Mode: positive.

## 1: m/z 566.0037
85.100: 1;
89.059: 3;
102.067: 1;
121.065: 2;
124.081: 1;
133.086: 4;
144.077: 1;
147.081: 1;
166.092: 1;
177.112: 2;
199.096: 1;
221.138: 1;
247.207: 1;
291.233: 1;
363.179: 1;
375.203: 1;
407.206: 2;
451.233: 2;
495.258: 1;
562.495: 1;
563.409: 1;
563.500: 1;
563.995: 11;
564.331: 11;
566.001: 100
Low-mass fragments fit 89.059 C4H9O2+, 85.100 C6H13+. Possible markers: 89.059 (polyethylene glycol unit). Formula: undetermined. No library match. RT 408 s.

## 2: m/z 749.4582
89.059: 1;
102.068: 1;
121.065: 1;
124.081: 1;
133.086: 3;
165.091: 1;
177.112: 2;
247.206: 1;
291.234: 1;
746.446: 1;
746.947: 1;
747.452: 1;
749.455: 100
Low-mass fragments fit 89.059 C4H9O2+. Possible markers: 89.059 (polyethylene glycol unit). Formula: undetermined. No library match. RT 409 s.

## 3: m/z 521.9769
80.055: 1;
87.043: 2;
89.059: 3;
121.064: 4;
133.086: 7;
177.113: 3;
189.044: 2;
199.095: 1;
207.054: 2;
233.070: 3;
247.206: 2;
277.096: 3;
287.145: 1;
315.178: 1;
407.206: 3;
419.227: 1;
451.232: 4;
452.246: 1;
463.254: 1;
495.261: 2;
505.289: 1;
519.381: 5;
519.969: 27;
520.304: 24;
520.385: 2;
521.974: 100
Low-mass fragments fit 89.059 C4H9O2+, 87.043 C4H7O2+. Formula: undetermined. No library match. RT 410 s.

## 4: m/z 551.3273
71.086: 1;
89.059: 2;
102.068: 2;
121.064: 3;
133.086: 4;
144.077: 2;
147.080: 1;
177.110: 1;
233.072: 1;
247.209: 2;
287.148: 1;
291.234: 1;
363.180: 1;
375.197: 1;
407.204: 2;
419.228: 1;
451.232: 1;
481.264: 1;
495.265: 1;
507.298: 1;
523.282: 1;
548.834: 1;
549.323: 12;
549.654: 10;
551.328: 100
Low-mass fragments fit 89.059 C4H9O2+, 71.086 C5H11+. Possible markers: 89.059 (polyethylene glycol unit). Formula: undetermined. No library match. RT 410 s.

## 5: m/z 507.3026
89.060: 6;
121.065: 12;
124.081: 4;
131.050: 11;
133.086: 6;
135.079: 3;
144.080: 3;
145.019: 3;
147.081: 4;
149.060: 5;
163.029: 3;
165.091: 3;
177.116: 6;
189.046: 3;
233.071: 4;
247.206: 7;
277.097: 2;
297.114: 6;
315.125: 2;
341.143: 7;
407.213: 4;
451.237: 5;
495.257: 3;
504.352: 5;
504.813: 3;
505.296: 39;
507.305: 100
Mass differences fit C4H8 to 451.237. Low-mass fragments fit 89.060 C4H9O2+. Possible markers: 89.060 (polyethylene glycol unit). Formula: undetermined. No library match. RT 411 s.

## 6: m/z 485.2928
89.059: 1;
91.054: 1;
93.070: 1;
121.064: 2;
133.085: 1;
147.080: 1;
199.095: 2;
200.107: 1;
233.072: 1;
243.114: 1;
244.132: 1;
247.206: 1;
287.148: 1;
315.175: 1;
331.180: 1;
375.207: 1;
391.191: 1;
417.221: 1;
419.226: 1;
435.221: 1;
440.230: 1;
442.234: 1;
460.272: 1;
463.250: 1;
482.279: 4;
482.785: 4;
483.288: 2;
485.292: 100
Mass differences fit C2H7N to 440.230. Low-mass fragments fit 93.070 C7H9+, 89.059 C4H9O2+. Possible markers: 89.059 (polyethylene glycol unit). Formula: undetermined. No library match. RT 417 s.

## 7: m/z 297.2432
67.052: 6 [C5H7+];
79.054: 13 [C6H7+];
81.070: 18 [C6H9+];
83.085: 8 [C6H11+];
91.054: 7 [C7H7+];
93.070: 18 [C7H9+];
95.085: 25 [C7H11+];
97.064: 7 [C6H9O+];
99.044: 8 [C5H7O2+ loss of C13H26O];
107.085: 12 [C8H11+ loss of C10H22O3];
109.101: 21 [C8H13+ loss of C10H20O3];
111.077: 4;
113.059: 9 [C6H9O2+ loss of C12H24O];
121.101: 14 [C9H13+ loss of C9H20O3];
131.085: 8 [C10H11+ loss of C8H22O3];
135.116: 13 [C10H15+ loss of C8H18O3];
137.098: 5;
137.131: 5 [C10H17+ loss of C8H16O3];
141.127: 6 [C9H17O+ loss of C9H16O2];
147.116: 5 [C11H15+ loss of C7H18O3];
149.133: 6 [C11H17+ loss of C7H16O3];
153.127: 32 [C10H17O+ loss of C8H16O2];
169.159: 32 [C11H21O+ loss of C7H12O2];
181.161: 5;
183.139: 100;
184.141: 11;
251.236: 20 [C17H31O+ loss of CH2O2];
252.238: 6
Ion formula probably C18H33O3+. Estimated probability 0.90. RT 421 s.

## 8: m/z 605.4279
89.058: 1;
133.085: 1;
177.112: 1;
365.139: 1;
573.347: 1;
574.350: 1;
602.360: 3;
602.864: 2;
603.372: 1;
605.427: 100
Ion formula probably C32H61O10+. Another ion of the same compound would help confirm this. RT 421 s.

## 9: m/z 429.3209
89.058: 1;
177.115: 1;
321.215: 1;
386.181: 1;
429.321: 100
The ion is C24H45O6+. This scan alone may not settle the call. RT 424 s.

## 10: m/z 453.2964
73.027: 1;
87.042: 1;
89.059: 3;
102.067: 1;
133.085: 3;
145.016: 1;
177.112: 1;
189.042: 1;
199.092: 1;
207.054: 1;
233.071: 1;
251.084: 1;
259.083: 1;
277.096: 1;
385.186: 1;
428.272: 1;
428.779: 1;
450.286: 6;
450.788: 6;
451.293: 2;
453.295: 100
Low-mass fragments fit 89.059 C4H9O2+, 87.042 C4H7O2+, 73.027 C3H5O2+. Possible markers: 89.059 (polyethylene glycol unit). Formula: undetermined. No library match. RT 427 s.

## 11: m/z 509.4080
71.085: 16 [C5H11+];
85.100: 23 [C6H13+];
86.104: 4;
87.044: 5 [C4H7O2+];
89.059: 100;
97.101: 4 [C7H13+];
99.117: 4 [C7H15+];
117.090: 4 [C6H13O2+];
127.149: 9 [C9H19+];
133.086: 98;
134.090: 4;
144.077: 4;
177.111: 40;
183.211: 4;
195.123: 4;
221.136: 7;
274.183: 4;
283.175: 4 [C12H27O7+];
289.165: 9;
327.201: 7 [C14H31O8+ loss of C13H26];
333.192: 9;
375.199: 7;
377.217: 5;
399.272: 4;
419.228: 5;
475.309: 9;
475.813: 7;
507.331: 31
Ion formula probably C27H57O8+. Estimated probability 0.52. RT 434 s.
Ranked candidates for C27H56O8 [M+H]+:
CCCCCCCCCCCCCOCCOCCOCCOCCOCCOCCOCCO (0.21)
CC(C)CCCCCCCCCCOCCOCCOCCOCCOCCOCCOCCO (0.04)
not listed (0.75)

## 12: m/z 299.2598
67.054: 14 [C5H7+];
69.069: 11 [C5H9+];
71.085: 37 [C5H11+];
79.053: 27 [C6H7+];
81.069: 79 [C6H9+];
83.086: 14 [C6H11+];
91.053: 14 [C7H7+];
95.085: 56 [C7H11+];
97.101: 20 [C7H13+];
105.068: 18 [C8H9+ loss of C10H26O3];
107.085: 30 [C8H11+ loss of C10H24O3];
109.100: 52 [C8H13+ loss of C10H22O3];
111.116: 10 [C8H15+ loss of C10H20O3];
119.084: 12 [C9H11+ loss of C9H24O3];
121.101: 18 [C9H13+ loss of C9H22O3];
123.116: 49 [C9H15+ loss of C9H20O3];
124.120: 9;
133.101: 25 [C10H13+ loss of C8H22O3];
137.131: 12 [C10H17+ loss of C8H18O3];
141.127: 100 [C9H17O+ loss of C9H18O2];
142.129: 8;
147.117: 17 [C11H15+ loss of C7H20O3];
161.132: 12 [C12H17+ loss of C6H18O3];
163.147: 10 [C12H19+ loss of C6H16O3];
169.159: 9 [C11H21O+ loss of C7H14O2];
175.148: 9;
245.227: 17 [C18H29+ loss of 3 H2O];
253.252: 10 [C17H33O+ loss of CH2O2]
Tentatively 10-Oxooctadecanoic acid, CCCCCCCCC(=O)CCCCCCCCC(=O)O (C18H34O3, [M+H]+). Class: Fatty Acyls. Estimated probability 0.64. RT 438 s.
Ranked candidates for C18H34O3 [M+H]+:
10-Oxooctadecanoic acid, CCCCCCCCC(=O)CCCCCCCCC(=O)O (0.64)
not listed (0.36)

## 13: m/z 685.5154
71.085: 8 [C5H11+];
85.101: 8 [C6H13+];
87.043: 9 [C4H7O2+];
89.060: 68 [C4H9O2+];
99.117: 4 [C7H15+];
113.132: 7 [C8H17+];
117.089: 11 [C6H13O2+];
127.148: 3;
128.151: 3;
131.070: 6 [C6H11O3+];
133.085: 100 [C6H13O3+];
134.087: 10;
141.163: 6 [C10H21+];
175.096: 5 [C8H15O4+];
177.112: 53 [C8H17O4+];
178.114: 6;
183.211: 12 [C13H27+];
221.139: 9 [C10H21O5+];
227.237: 4 [C15H31O+];
271.263: 6 [C17H35O2+];
315.294: 5;
355.284: 20 [C21H39O4+];
459.285: 3;
503.307: 3;
619.446: 17;
620.443: 6;
682.434: 5;
683.403: 4
Ion C35H73O12+, likely [M+H]+ of C35H72O12; structure open. Estimated probability 0.89. RT 440 s.
Ranked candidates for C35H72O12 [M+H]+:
CCCCCCCCCCCCCOCCOCCOCCOCCOCCOCCOCCOCCOCCOCCOCCO (0.42)
CC(C)CCCCCCCCCCOCCOCCOCCOCCOCCOCCOCCOCCOCCOCCOCCO (0.05)
not listed (0.53)

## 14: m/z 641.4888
83.086: 4 [C6H11+];
85.100: 11 [C6H13+];
87.044: 4 [C4H7O2+];
89.059: 65 [C4H9O2+];
97.100: 4 [C7H13+];
99.116: 4 [C7H15+];
113.132: 8 [C8H17+];
117.090: 6 [C6H13O2+];
127.149: 7;
131.068: 4;
133.085: 100 [C6H13O3+];
134.089: 5;
141.163: 5 [C10H21+];
175.096: 6 [C8H15O4+];
177.112: 45 [C8H17O4+];
183.212: 13;
221.140: 6;
325.200: 69 [C18H29O5+];
326.205: 14;
337.106: 40;
338.113: 7;
340.219: 4;
343.222: 5 [C22H31O3+];
415.253: 3;
459.279: 6 [C20H43O11+ loss of C13H26];
575.416: 14 [C31H59O9+ loss of C2H10O2];
576.421: 4;
639.417: 5
Ion C33H69O11+, likely [M+H]+ of C33H68O11; structure open. Class: Organooxygen compounds. This scan alone may not settle the call. Estimated probability 0.86. RT 441 s.
Ranked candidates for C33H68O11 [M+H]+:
C13-Alcohol-10-ethoxylate, CCCCCCCCCCCCCOCCOCCOCCOCCOCCOCCOCCOCCOCCOCCO (0.27)
not listed (0.73)

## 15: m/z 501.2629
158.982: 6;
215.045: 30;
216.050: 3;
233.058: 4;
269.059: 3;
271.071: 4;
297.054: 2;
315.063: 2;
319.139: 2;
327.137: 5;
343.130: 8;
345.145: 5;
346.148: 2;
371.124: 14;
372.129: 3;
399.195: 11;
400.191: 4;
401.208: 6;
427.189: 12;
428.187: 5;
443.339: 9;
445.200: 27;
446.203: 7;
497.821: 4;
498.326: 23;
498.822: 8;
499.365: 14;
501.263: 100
Mass differences fit C4H8 to 445.200. Formula: undetermined. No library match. RT 442 s.

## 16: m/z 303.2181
71.012: 36 [C3H3O2+];
72.017: 3;
89.023: 100 [C3H5O3+];
90.026: 4;
99.007: 5 [C4H3O3+];
117.018: 3;
145.085: 14 [C7H13O3+ loss of C9H18O2]
Tentatively dibutyl 2-butoxybutanedioate, CCCCOC(=O)CC(OCCCC)C(=O)OCCCC (C16H30O5, [M+H]+). Estimated probability 0.59. RT 443 s.
Ranked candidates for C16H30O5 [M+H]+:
dibutyl 2-butoxybutanedioate, CCCCOC(=O)CC(OCCCC)C(=O)OCCCC (0.59)
bis(2-methylpropyl) 2-(2-methylpropoxy)butanedioate, CC(C)COC(=O)CC(OCC(C)C)C(=O)OCC(C)C (0.09)
not listed (0.32)

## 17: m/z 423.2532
134.984: 21 [C3H4O4P+];
152.995: 23 [C3H6O5P+];
162.979: 35 [C4H4O5P+];
180.990: 100 [C4H6O6P+];
181.993: 5;
199.001: 6;
237.053: 4 [C8H14O6P+ loss of C12H26O]
Tentatively dibutyl 2-dibutoxyphosphorylbutanedioate, CCCCOC(=O)CC(C(=O)OCCCC)P(=O)(OCCCC)OCCCC (C20H39O7P, [M+H]+). Class: Organic phosphonic acids and derivatives. Estimated probability 0.64. RT 445 s.
Ranked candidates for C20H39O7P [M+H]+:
dibutyl 2-dibutoxyphosphorylbutanedioate, CCCCOC(=O)CC(C(=O)OCCCC)P(=O)(OCCCC)OCCCC (0.64)
not listed (0.36)

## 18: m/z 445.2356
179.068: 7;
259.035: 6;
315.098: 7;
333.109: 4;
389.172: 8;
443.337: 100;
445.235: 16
Ion formula probably C20H39NaO7P+. This scan alone may not settle the call. Much of the strong signal is not assigned to this ion. RT 446 s.

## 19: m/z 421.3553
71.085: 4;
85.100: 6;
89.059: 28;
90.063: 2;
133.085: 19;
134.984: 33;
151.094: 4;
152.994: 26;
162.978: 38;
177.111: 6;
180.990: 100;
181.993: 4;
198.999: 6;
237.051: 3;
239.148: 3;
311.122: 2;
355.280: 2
Ion formula probably C23H49O6+. Much of the strong signal is not assigned to this ion. RT 448 s.

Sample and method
Organism: Homo sapiens
Mass spectrometer: maXis
Sample metadata: material: rectal swab; treatment: before probiotic supplement; method: C18 RP-UHPLC, positive, Bruker maXis Impact; clinical group: pregnant
Study: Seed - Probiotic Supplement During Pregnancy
